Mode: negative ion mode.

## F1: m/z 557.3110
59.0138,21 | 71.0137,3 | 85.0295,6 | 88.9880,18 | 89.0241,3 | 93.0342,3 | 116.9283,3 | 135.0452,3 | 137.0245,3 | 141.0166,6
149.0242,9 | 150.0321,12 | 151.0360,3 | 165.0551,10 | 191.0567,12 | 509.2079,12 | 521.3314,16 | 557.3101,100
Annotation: By mass alone: 93.0342 C6H5O-, 89.0241 C3H5O3-, 85.0295 C4H5O2-, 71.0137 C3H3O2-, 59.0138 C2H3O2-. CE 27.5.

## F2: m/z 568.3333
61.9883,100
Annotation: Formula candidates: C26H50NO12- 0.90. CE 27.5.

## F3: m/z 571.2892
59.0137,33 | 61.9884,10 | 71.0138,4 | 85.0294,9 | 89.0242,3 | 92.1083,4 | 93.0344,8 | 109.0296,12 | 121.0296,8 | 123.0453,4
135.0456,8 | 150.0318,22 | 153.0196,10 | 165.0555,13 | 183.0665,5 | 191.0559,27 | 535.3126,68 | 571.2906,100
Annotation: Neutral losses: HCl to 535.3126. By mass alone: 123.0453 C7H7O2-, 109.0296 C6H5O2-, 93.0344 C6H5O-, 85.0294 C4H5O2-, 71.0138 C3H3O2-, 59.0137 C2H3O2-. CE 27.5.

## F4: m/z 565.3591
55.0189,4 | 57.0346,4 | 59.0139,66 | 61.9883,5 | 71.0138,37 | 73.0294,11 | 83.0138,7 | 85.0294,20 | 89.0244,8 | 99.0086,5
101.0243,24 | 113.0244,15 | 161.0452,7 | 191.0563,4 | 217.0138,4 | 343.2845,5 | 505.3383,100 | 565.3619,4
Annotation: Formula candidates: C28H53O11- 0.74. Under C28H53O11-: fragments: 505.3383 C26H49O9-, 343.2845 C20H39O4-, 191.0563 C7H11O6-, 161.0452 C6H9O5-, 113.0244 C5H5O3-, 101.0243 C4H5O3-, 99.0086 C4H3O3-, 89.0244 C3H5O3-, 85.0294 C4H5O2-, 83.0138 C4H3O2-, 73.0294 C3H5O2-, 71.0138 C3H3O2-, 59.0139 C2H3O2-, 57.0346 C3H5O-, 55.0189 C3H3O-. Neutral losses: C2H4O2 to 505.3383. CE 27.5.

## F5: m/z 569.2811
59.0138,9 = C2H3O2- | 61.9882,4 | 71.0137,6 = C3H3O2- | 87.0450,100 = C4H7O2- | 101.0243,3 | 377.2180,8 = C18H33O8- loss of C7H12O6 | 421.2075,4 = C19H33O10- loss of C6H12O4 | 509.2599,19 = C23H41O12- loss of C2H4O2
Annotation: Tentative composition C25H45O14-. Confidence 0.82. CE 27.5.

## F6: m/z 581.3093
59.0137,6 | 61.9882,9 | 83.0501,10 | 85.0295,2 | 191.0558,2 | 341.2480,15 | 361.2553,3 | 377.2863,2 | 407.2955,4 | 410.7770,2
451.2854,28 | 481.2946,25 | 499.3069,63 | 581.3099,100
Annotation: By mass alone: 83.0501 C5H7O-, 59.0137 C2H3O2-. CE 27.5.

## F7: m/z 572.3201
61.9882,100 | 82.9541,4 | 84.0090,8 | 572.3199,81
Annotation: Formula candidates: C25H51NO11P- 0.54. By mass alone: 84.0090 C3H2NO2-. CE 27.5.

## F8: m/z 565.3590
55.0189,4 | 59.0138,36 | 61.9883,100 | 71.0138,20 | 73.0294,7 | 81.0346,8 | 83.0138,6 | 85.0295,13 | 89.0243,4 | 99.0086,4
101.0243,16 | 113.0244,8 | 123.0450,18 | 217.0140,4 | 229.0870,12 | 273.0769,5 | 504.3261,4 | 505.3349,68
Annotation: By mass alone: 123.0450 C7H7O2-, 113.0244 C5H5O3-, 101.0243 C4H5O3-, 85.0295 C4H5O2-, 83.0138 C4H3O2-, 81.0346 C5H5O-, 73.0294 C3H5O2-, 71.0138 C3H3O2-, 59.0138 C2H3O2-. CE 27.5.

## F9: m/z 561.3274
59.0138,100 = C2H3O2- | 61.9884,4 | 71.0138,39 = C3H3O2- | 73.0294,8 = C3H5O2- | 83.0138,7 = C4H3O2- | 85.0294,22 = C4H5O2- | 89.0243,27 = C3H5O3- | 93.0346,5 = C6H5O- | 95.0137,5 = C5H3O2- | 101.0242,31 = C4H5O3-
113.0243,17 = C5H5O3- | 119.0347,11 = C4H7O4- | 161.0452,11 = C6H9O5- | 191.0560,22 = C7H11O6- | 227.0355,4 | 283.1338,5 = C18H19O3- | 339.2538,11 = C20H35O4- | 501.3076,45 = C26H45O9- loss of C2H4O2
Annotation: Likely formula C26H46O9 ([M+CH3COO]-, ion C28H49O11-). Confidence 0.85. CE 27.5.

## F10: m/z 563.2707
55.0188,7 = C3H3O- | 57.0345,8 = C3H5O- | 59.0137,60 = C2H3O2- | 71.0137,73 = C3H3O2- | 73.0293,25 = C3H5O2- | 83.0137,16 = C4H3O2- | 85.0294,37 = C4H5O2- | 89.0243,34 = C3H5O3- | 95.0135,5 = C5H3O2- | 99.0085,11 = C4H3O3-
101.0242,55 = C4H5O3- | 113.0244,31 = C5H5O3- | 119.0345,6 = C4H7O4- | 161.0454,18 = C6H9O5- | 191.0550,5 = C7H11O6- | 209.1544,8 = C13H21O2- | 371.2072,68 = C19H31O7- loss of C7H12O6 | 503.2500,100 = C24H39O11- loss of C2H4O2
Annotation: [M+CH3COO]- of C24H40O11; a weak lead is CC1=C(CCC(C)OC2OC(COC3OCC(O)C(O)C3O)C(O)C(O)C2O)C(C)(C)CC(=O)C1 or something close to it. Confidence 0.56. CE 27.5.
Candidates for C24H40O11 [M+CH3COO]-, with the chance of each: CC1=C(CCC(C)OC2OC(COC3OCC(O)C(O)C3O)C(O)C(O)C2O)C(C)(C)CC(=O)C1 0.11; none of these 0.89

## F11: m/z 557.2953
59.0138,100 = C2H3O2- | 71.0138,5 = C3H3O2- | 85.0292,4 | 87.0449,12 = C4H7O2- | 99.0449,10 = C5H7O2- | 183.1017,5 = C10H15O3- | 335.2231,63 = C20H31O4- | 519.3351,14
Annotation: Likely formula C26H42O9 ([M+CH3COO]-, ion C28H45O11-). Confidence 0.87. CE 27.5.

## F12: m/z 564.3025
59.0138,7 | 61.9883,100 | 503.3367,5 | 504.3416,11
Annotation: Formula candidates: C26H46NO12- 0.32. By mass alone: 59.0138 C2H3O2-. CE 27.5.

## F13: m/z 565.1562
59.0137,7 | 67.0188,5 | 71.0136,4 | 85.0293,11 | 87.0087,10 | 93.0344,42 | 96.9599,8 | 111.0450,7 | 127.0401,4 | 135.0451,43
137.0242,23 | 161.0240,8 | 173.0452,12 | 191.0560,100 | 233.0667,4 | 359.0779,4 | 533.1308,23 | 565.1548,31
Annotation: Formula candidates: C26H29O14- 0.78. Top candidate: [M-H]- of C26H30O14. Under C26H29O14-: main product ions: 533.1308 C25H25O13-, 359.0779 C18H15O8-, 233.0667 C9H13O7-, 191.0560 C7H11O6-, 173.0452 C7H9O5-, 161.0240 C9H5O3-, 137.0242 C7H5O3-, 135.0451 C8H7O2-, 111.0450 C6H7O2-, 93.0344 C6H5O-, 87.0087 C3H3O3-, 85.0293 C4H5O2-, 67.0188 C4H3O-, 59.0137 C2H3O2-. Neutral losses: CH4O to 533.1308. CE 27.5.

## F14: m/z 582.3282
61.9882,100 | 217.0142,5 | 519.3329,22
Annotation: Formula candidates: C30H48NO10- 0.46. CE 27.5.

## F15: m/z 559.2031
59.0137,100 = C2H3O2- | 60.9931,16 = CHO3- | 71.0137,34 = C3H3O2- | 83.0137,14 = C4H3O2- | 85.0295,21 = C4H5O2- | 88.9879,70 = C2HO4- | 89.0242,31 = C3H5O3- | 96.9600,21 | 101.0241,17 = C4H5O3- | 111.0088,12 = C5H3O3-
113.0243,12 = C5H5O3- | 129.0192,18 = C5H5O4- | 147.0298,57 = C5H7O5- | 151.0036,15 | 187.1128,24 = C13H15O- | 191.0562,39 = C7H11O6- | 379.1398,30 = C19H23O8- loss of C6H12O6 | 559.1976,17 = precursor
Annotation: Likely formula C25H36O14 ([M-H]-, ion C25H35O14-). Confidence 0.78. CE 27.5.

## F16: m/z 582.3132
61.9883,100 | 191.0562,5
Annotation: Formula candidates: C27H52NO8S2- 0.43. CE 27.5.

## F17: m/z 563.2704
59.0137,77 = C2H3O2- | 71.0137,52 = C3H3O2- | 73.0293,14 = C3H5O2- | 83.0137,8 = C4H3O2- | 85.0294,23 = C4H5O2- | 89.0243,47 = C3H5O3- | 96.9598,7 | 99.0087,7 = C4H3O3- | 101.0243,43 = C4H5O3- | 113.0244,22 = C5H5O3-
116.9283,5 | 119.0347,10 = C4H7O4- | 149.0457,6 = C5H9O5- | 161.0452,13 = C6H9O5- | 191.0559,19 = C7H11O6- | 285.0404,13 = C15H9O6- | 371.2073,52 = C19H31O7- loss of C7H12O6 | 503.2498,100 = C24H39O11- loss of C2H4O2
Annotation: [M+CH3COO]- of C24H40O11; a weak lead is CC1=C(CCC(C)OC2OC(COC3OCC(O)C(O)C3O)C(O)C(O)C2O)C(C)(C)CC(=O)C1 or something close to it. Confidence 0.56. CE 27.5.
Candidates for C24H40O11 [M+CH3COO]-, with the chance of each: CC1=C(CCC(C)OC2OC(COC3OCC(O)C(O)C3O)C(O)C(O)C2O)C(C)(C)CC(=O)C1 0.11; none of these 0.89

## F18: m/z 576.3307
59.0138,27 = C2H3O2- | 78.9589,30 = O3P- | 152.9958,5 = C3H6O5P- | 168.0429,5 = C4H11NO4P- | 224.0693,12 = C7H15NO5P- | 277.2171,100 = C18H29O2- | 502.2941,69 = C25H45NO7P- loss of C3H6O2
Annotation: Likely formula C26H48NO7P ([M+CH3COO]-, ion C28H51NO9P-). Confidence 0.85. CE 27.5.

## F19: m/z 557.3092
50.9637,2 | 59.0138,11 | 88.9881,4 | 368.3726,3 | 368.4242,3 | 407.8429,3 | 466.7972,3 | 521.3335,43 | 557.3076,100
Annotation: Neutral losses: HCl to 521.3335. By mass alone: 59.0138 C2H3O2-. CE 27.5.

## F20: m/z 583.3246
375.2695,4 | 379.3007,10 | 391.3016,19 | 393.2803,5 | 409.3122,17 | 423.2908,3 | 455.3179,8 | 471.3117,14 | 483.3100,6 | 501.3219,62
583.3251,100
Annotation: Formula candidates: C34H47O8- 0.16. CE 27.5.

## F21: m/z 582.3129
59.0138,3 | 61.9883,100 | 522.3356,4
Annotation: Formula candidates: C27H52NO8S2- 0.45. CE 27.5.

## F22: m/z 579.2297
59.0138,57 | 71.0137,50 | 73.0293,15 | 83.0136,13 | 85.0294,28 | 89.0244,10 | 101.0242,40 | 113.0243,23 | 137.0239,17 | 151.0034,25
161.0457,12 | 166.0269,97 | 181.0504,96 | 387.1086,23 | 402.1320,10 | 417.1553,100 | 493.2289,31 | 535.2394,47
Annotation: Formula candidates: C32H33F2N2O6- 0.61; C25H39O15- 0.33. Top candidate: [M-H]- of C32H34F2N2O6. Under C32H33F2N2O6-: assigned ions: 535.2394 C31H33F2N2O4-, 402.1320 C25H18F2NO2-, 181.0504 C9H9O4-, 161.0457 C6H9O5-, 137.0239 C7H5O3-, 113.0243 C5H5O3-, 101.0242 C4H5O3-, 89.0244 C3H5O3-, 85.0294 C4H5O2-, 83.0136 C4H3O2-, 73.0293 C3H5O2-, 71.0137 C3H3O2-, 59.0138 C2H3O2-. Neutral losses: CO2 to 535.2394, C3H2O3 to 493.2289. CE 27.5.

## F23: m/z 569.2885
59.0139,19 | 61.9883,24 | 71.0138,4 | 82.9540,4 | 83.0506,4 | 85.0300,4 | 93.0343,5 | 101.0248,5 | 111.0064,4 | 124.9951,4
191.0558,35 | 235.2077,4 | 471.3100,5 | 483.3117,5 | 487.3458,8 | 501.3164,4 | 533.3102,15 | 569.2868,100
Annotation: By mass alone: 101.0248 C4H5O3-, 93.0343 C6H5O-, 85.0300 C4H5O2-, 83.0506 C5H7O-, 71.0138 C3H3O2-, 59.0139 C2H3O2-. CE 27.5.

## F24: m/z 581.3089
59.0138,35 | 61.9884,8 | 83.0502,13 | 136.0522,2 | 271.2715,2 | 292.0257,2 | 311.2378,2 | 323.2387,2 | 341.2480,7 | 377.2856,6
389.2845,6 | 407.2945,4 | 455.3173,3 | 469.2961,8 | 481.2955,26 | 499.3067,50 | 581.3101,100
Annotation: By mass alone: 83.0502 C5H7O-, 59.0138 C2H3O2-. CE 27.5.

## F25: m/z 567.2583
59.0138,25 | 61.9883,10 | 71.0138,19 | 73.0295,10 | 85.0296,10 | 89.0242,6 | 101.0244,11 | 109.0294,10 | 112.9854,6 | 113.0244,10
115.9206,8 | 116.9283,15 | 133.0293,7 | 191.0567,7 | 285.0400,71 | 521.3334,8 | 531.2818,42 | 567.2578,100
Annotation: Neutral losses: HCl to 531.2818. By mass alone: 113.0244 C5H5O3-, 109.0294 C6H5O2-, 101.0244 C4H5O3-, 89.0242 C3H5O3-, 85.0296 C4H5O2-, 73.0295 C3H5O2-, 71.0138 C3H3O2-, 59.0138 C2H3O2-. CE 27.5.

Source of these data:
Species named by the depositors: Nerium oleander
Mass spectrometer: Q Exactive
Study: Reference metabolome of Nerium oleander, several tissues, redundant spectra removed
